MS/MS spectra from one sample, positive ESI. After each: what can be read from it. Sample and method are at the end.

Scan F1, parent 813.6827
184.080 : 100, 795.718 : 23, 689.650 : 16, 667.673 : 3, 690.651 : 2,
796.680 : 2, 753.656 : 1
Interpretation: Best ion formula, uncertain: C47H94N2O6P+. A better scan would help confirm this. RT 22.9 min.

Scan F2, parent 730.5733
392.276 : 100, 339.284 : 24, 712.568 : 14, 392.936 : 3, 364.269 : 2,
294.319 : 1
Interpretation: Ion formula C41H81NO7P+; adduct and structure open. RT 22.9 min.

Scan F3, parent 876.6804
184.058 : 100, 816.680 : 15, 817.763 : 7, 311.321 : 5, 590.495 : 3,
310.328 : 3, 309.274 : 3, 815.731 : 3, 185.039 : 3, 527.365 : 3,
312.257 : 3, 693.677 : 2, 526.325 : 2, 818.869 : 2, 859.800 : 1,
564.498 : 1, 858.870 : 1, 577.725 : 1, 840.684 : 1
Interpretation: Best ion formula, uncertain: C52H95NO7P+. A better scan would help confirm this. RT 22.9 min.

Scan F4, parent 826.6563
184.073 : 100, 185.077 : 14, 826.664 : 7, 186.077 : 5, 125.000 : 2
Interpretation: Likely the lipid PC O-40:4 (C48H90NO7P, [M+H]+). What was isolated is the M+2 isotope of that ion. RT 22.9 min.

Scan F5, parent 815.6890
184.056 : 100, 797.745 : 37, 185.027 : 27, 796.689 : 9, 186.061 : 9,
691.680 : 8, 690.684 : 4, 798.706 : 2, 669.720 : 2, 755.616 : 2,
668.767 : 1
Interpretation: Best ion formula, uncertain: C47H94N2O6P+. What was isolated is the M+2 isotope of that ion. RT 22.9 min.

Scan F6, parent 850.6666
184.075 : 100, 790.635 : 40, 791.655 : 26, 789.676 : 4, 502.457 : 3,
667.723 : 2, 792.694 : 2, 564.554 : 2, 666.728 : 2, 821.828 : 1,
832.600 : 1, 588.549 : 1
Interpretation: Likely the lipid PC O-42:5 (C50H92NO7P, [M+H]+). RT 23.0 min.
Peak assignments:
  791.655: C48H90NO5P+•
  184.075: C12H10NO+

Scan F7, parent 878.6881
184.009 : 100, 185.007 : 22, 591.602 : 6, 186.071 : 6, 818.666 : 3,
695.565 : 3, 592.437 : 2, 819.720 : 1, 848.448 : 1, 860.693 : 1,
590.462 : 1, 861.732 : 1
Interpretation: Best ion formula, uncertain: C52H95NO7P+. What was isolated is the M+2 isotope of that ion. RT 23.0 min.

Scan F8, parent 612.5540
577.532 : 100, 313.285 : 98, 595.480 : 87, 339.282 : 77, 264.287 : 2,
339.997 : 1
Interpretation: Ion formula C37H74NO5+; adduct and structure open. A better scan would help confirm this. Some main peaks are unassigned, so the spectrum may be mixed. RT 23.2 min.

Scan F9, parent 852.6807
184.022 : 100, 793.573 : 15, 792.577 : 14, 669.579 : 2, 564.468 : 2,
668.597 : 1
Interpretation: Best ion formula, uncertain: C50H95NO7P+. A better scan would help confirm this. Some main peaks are unassigned, so the spectrum may be mixed. RT 23.2 min.

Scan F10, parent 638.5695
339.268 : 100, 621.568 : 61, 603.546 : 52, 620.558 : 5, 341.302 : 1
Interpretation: Tentatively the lipid Cer 39:2;O4 (C39H75NO5, [M+H]+). RT 23.3 min.
Peak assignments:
  620.558: C39H74NO4+ (loss of H2O)
  339.268: C24H35O+

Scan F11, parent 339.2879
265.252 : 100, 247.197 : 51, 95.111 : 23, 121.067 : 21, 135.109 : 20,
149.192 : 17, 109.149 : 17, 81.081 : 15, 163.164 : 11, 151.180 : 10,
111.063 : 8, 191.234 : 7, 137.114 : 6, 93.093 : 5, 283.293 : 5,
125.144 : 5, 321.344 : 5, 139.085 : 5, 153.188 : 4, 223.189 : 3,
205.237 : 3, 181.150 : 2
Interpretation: Best ion formula, uncertain: C21H39O3+. Some main peaks are unassigned, so the spectrum may be mixed. RT 23.3 min.

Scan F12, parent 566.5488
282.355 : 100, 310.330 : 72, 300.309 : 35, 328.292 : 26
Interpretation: Best ion formula, uncertain: C36H72NO3+. Some main peaks are unassigned, so the spectrum may be mixed. RT 23.4 min.

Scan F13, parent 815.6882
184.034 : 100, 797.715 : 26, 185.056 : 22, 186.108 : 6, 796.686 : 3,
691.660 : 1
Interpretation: Best ion formula, uncertain: C47H94N2O6P+. What was isolated is the M+2 isotope of that ion. RT 23.4 min.

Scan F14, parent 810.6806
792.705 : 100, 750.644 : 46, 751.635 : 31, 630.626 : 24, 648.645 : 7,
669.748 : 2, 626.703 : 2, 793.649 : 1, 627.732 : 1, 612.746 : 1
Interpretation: Ion formula C48H92NO8+; adduct and structure open. A better scan would help confirm this. RT 23.5 min.

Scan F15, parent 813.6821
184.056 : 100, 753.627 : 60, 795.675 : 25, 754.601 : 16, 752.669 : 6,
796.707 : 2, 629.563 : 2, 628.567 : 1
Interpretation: Best ion formula, uncertain: C47H94N2O6P+. A better scan would help confirm this. RT 23.5 min.

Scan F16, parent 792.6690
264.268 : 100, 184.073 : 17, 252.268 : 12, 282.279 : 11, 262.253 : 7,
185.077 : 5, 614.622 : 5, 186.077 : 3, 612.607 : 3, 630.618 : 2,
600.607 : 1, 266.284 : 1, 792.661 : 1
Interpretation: Likely the lipid HexCer 42:2;O2 (C48H91NO8, [M+H-H2O]+). RT 23.5 min.
Peak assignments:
  614.622: C42H80NO+ (loss of C6H10O6)
  282.279: C18H36NO+
  264.268: C18H34N+
  262.253: C18H32N+
  252.268: C17H34N+
  184.073: C9H12O4+•

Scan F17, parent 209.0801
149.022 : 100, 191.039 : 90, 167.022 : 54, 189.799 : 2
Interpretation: Best ion formula, uncertain: C11H13O4+. A better scan would help confirm this. Some main peaks are unassigned, so the spectrum may be mixed. RT 23.6 min.

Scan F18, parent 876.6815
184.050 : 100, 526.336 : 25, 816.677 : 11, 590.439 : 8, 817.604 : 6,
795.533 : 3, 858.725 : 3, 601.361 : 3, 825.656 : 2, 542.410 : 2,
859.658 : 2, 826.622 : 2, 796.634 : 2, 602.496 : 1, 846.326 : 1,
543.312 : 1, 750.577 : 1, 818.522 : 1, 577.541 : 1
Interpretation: Best ion formula, uncertain: C52H95NO7P+. A better scan would help confirm this. RT 23.7 min.
Peak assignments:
  816.677: C51H93O5P+•

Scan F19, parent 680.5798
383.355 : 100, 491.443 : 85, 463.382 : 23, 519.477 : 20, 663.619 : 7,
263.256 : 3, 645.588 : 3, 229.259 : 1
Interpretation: Best ion formula, uncertain: C41H78NO6+. RT 23.7 min.

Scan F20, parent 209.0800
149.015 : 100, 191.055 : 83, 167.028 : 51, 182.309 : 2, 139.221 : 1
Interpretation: Best ion formula, uncertain: C11H13O4+. A better scan would help confirm this. Some main peaks are unassigned, so the spectrum may be mixed. RT 23.8 min.

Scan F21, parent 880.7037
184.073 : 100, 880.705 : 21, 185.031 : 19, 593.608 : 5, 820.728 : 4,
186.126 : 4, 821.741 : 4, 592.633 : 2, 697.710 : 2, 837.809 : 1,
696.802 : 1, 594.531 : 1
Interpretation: Best ion formula, uncertain: C52H97NO7P+. What was isolated is the M+2 isotope of that ion. RT 23.8 min.

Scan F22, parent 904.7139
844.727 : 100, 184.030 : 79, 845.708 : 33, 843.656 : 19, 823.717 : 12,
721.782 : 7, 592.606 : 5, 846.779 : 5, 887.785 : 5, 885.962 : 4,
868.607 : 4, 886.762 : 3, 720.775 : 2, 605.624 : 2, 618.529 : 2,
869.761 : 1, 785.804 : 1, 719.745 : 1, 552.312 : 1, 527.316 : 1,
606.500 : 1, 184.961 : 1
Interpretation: Tentatively the lipid PC O-46:6 (C54H98NO7P, [M+H]+). A better scan would help confirm this. RT 23.8 min.

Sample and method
Source: Homo sapiens
Acquired on: LTQ Velos ETD
Study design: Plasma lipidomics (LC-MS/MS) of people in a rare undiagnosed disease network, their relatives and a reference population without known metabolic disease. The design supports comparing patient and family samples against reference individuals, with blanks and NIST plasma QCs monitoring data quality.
Method: LC-MS/MS lipidomics positive mode
Clinical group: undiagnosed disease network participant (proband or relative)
Material: blood plasma
Project: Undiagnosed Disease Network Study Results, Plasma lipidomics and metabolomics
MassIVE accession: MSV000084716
